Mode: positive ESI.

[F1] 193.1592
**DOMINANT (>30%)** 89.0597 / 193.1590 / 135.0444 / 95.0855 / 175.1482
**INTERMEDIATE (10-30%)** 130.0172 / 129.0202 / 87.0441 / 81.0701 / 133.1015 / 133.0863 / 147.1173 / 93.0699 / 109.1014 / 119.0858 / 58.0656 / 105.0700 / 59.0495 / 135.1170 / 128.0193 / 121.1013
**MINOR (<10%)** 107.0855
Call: Composition C13H21O+; not identified further. A better scan would help confirm this. It comes off at 309 s.

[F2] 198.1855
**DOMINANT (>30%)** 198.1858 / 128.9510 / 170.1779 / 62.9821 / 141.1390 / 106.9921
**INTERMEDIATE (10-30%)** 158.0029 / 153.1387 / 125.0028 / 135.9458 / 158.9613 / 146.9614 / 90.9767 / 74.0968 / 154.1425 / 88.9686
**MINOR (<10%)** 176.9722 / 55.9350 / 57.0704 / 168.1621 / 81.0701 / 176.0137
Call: Ion formula probably C12H24NO+. This spectrum alone may not be enough to confirm it. Some main peaks are unassigned, so the spectrum may be mixed. It comes off at 309 s.

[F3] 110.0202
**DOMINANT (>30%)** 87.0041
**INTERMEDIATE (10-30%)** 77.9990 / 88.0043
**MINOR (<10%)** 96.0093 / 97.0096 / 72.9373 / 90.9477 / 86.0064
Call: Probably not a sample metabolite as such: magnesium adduct ion, MgC2H4N3O+. A better scan would help confirm this. Estimated probability 0.89. It comes off at 324 s.

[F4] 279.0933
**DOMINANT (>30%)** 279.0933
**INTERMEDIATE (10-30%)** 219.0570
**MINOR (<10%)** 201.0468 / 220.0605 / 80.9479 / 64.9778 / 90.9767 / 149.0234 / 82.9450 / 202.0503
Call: Ion formula probably C18H16OP+. It comes off at 312 s.

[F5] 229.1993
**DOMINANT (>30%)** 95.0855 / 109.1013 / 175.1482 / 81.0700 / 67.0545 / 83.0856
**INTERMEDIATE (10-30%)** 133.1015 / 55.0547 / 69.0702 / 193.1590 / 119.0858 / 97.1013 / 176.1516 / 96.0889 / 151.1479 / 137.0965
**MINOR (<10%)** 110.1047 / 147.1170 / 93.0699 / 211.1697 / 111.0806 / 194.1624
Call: Composition C13H26NO2+; not identified further. Class: Fatty Acyls. What was isolated is the M+1 isotope of that ion. Estimated probability 0.98. It comes off at 305 s.

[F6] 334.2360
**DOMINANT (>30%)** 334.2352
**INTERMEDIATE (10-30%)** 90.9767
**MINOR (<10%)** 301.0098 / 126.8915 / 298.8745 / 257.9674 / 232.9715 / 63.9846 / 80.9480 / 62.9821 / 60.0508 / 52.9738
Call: Composition C18H33NNaO3+; not identified further. Another ion of the same compound would help confirm this. It comes off at 321 s.

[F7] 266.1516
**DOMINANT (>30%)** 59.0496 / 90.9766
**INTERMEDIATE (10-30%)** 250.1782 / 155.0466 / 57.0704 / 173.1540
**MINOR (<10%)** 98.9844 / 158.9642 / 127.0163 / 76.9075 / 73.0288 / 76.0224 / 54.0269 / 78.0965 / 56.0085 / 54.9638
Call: Ion formula probably C13H25KNO2+. Another ion of the same compound would help confirm this. Estimated probability 0.54. It comes off at 305 s.
Peak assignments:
- 173.1540 C10H21O2+
- 155.0466 C6H12KO2+
- 127.0163 C4H8KO2+
- 98.9844 C2H4KO2+
- 73.0288 C3H5O2+
- 59.0496 C3H7O+
- 57.0704 C4H9+

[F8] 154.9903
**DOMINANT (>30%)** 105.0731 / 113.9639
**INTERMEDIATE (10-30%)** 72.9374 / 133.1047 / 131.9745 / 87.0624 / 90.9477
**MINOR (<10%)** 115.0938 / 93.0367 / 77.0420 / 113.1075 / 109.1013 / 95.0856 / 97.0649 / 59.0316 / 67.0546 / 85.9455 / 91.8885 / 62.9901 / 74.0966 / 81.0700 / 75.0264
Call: Probably not a sample metabolite as such: iron adduct ion, FeC4H7N2O+. Estimated probability 0.95. It comes off at 321 s.

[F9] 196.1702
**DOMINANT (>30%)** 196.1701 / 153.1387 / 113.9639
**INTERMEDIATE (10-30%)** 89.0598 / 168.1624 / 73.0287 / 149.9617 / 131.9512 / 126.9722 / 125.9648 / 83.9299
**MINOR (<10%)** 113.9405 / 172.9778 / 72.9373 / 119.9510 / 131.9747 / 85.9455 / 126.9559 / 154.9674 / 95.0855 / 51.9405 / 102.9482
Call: Ion formula probably C12H22NO+. This spectrum alone may not be enough to confirm it. Some main peaks are unassigned, so the spectrum may be mixed. It comes off at 311 s.

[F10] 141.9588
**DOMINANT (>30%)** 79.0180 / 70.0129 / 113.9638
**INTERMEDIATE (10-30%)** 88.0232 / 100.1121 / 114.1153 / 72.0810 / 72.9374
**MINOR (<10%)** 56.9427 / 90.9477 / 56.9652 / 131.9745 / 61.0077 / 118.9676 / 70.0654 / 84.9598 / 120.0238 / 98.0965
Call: Losses from the precursor: CO to 113.9638. It comes off at 312 s.

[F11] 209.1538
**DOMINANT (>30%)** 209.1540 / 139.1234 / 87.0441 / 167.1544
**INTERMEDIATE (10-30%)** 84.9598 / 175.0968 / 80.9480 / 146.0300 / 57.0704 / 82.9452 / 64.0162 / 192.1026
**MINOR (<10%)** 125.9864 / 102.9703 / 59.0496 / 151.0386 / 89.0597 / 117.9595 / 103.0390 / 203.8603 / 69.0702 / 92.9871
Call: Composition C13H21O2+; not identified further. A better scan would help confirm this. Some main peaks are unassigned, so the spectrum may be mixed. It comes off at 322 s.

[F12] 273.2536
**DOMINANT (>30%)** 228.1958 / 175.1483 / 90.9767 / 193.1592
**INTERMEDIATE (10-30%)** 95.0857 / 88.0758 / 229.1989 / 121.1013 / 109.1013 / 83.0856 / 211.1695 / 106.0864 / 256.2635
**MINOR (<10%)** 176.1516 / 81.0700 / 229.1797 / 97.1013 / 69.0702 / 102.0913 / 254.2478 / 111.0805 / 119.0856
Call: Losses from the precursor: C2H7N to 228.1958. Fragments with one fitting formula: 109.1013 C8H13+, 106.0864 C4H12NO2+, 102.0913 C5H12NO+, 97.1013 C7H13+, 95.0857 C7H11+, 88.0758 C4H10NO+, 83.0856 C6H11+, 81.0700 C6H9+, 69.0702 C5H9+. It comes off at 307 s.

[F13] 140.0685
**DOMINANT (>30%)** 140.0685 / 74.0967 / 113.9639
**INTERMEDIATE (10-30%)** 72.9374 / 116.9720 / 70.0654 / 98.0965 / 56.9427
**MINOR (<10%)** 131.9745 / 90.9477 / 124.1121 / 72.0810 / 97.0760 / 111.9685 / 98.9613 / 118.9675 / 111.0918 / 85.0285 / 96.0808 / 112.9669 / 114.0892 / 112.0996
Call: Fragments with one fitting formula: 72.0810 C4H10N+, 70.0654 C4H8N+. Often a marker: 70.0654 (proline immonium); isomers are possible. It comes off at 321 s.

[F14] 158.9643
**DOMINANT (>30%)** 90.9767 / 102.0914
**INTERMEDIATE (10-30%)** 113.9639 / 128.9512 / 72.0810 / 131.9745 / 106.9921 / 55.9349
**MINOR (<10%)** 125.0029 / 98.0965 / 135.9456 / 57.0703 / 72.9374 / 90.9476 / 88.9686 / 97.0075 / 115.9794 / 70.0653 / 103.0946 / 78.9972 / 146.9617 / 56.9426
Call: Reads as inorganic or metal-containing ion. A better scan would help confirm this. Estimated probability 0.78. It comes off at 322 s.

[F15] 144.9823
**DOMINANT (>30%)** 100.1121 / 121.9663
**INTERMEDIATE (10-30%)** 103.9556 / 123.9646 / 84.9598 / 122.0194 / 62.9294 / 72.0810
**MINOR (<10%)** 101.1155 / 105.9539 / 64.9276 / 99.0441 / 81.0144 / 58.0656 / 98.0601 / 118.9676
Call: Reads as inorganic or metal-containing ion. Estimated probability 0.80. It comes off at 305 s.

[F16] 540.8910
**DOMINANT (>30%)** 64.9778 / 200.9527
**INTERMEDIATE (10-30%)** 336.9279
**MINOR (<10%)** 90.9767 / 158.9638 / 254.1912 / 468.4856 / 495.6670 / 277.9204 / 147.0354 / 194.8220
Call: Reads as inorganic or metal-containing ion. Estimated probability 0.80. It comes off at 320 s.

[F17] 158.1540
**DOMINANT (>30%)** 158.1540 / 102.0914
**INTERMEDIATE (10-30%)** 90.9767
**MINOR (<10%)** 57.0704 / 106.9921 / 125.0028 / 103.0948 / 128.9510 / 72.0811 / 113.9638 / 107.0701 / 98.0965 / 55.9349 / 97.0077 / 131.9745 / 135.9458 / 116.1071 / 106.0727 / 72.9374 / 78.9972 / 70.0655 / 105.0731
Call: Ion C9H20NO+, likely [M+H]+ of C9H19NO; structure open. Estimated probability 0.88. It comes off at 311 s.
Candidates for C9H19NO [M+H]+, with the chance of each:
- N-(2-methylpropyl)pentanamide, CCCCC(=O)NCC(C)C: 11%
- 3-methyl-N-(2-methylpropyl)butanamide, CC(C)CNC(=O)CC(C)C: 8%
- N,N-dibutylformamide, CCCCN(C=O)CCCC: 4%
- something else: 77%
Peak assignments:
- 158.1540 C9H20NO+ precursor
- 102.0914 C5H12NO+
- 98.0965 C6H12N+
- 72.0811 C4H10N+
- 57.0704 C4H9+

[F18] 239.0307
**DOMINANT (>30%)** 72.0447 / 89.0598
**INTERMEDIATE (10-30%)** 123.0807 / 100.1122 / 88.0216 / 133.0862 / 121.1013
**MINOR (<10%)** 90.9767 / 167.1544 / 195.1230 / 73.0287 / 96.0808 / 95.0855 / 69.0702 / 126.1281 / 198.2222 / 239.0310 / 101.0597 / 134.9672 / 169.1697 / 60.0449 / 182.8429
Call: Ion formula probably C10H11N2OS2+. This spectrum alone may not be enough to confirm it. Estimated probability 0.52. It comes off at 322 s.
Peak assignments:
- 239.0310 C10H11N2OS2+ precursor
- 88.0216 C3H6NS+
- 72.0447 C3H6NO+

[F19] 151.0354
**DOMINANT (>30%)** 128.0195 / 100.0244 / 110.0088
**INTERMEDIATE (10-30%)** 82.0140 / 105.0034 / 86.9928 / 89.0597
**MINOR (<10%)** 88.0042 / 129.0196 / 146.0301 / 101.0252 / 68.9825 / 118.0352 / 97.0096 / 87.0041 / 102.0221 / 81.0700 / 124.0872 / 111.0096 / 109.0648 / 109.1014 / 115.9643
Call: Probably not a sample metabolite as such: magnesium adduct ion, MgC5H7N2O2+. Estimated probability 0.79. It comes off at 310 s.

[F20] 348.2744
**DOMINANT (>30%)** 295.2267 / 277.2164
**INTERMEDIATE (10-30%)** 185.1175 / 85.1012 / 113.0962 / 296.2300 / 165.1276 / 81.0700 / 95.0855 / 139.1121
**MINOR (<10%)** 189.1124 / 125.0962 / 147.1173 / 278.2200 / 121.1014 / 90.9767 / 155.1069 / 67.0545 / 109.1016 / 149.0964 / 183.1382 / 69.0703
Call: A weak lead: FA 18:1;O3, C18H34O5, [M+NH4]+. Estimated probability 0.56. It comes off at 304 s.
Peak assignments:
- 295.2267 C18H31O3+
- 277.2164 C18H29O2+
- 189.1124 C9H17O4+
- 185.1175 C10H17O3+
- 183.1382 C11H19O2+
- 165.1276 C11H17O+
- 155.1069 C9H15O2+
- 149.0964 C10H13O+
- 147.1173 C11H15+
- 139.1121 C9H15O+
- 125.0962 C8H13O+
- 121.1014 C9H13+
- 113.0962 C7H13O+
- 109.1016 C8H13+
- 95.0855 C7H11+
- 85.1012 C6H13+
- 81.0700 C6H9+
- 69.0703 C5H9+
- 67.0545 C5H7+

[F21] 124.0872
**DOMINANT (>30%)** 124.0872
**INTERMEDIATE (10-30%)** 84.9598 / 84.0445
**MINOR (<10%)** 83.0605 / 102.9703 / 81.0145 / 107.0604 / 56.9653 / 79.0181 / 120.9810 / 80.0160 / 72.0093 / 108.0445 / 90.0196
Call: Ion formula probably C6H10N3+. This spectrum alone may not be enough to confirm it. It comes off at 317 s.

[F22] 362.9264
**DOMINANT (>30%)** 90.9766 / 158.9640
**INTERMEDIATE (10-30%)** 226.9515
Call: Reads as inorganic or metal-containing ion. Estimated probability 0.80. It comes off at 303 s.

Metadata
MS platform: Q Exactive
Study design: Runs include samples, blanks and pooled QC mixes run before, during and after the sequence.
Title: Laboratory UC Berkeley Metabolomics
Repository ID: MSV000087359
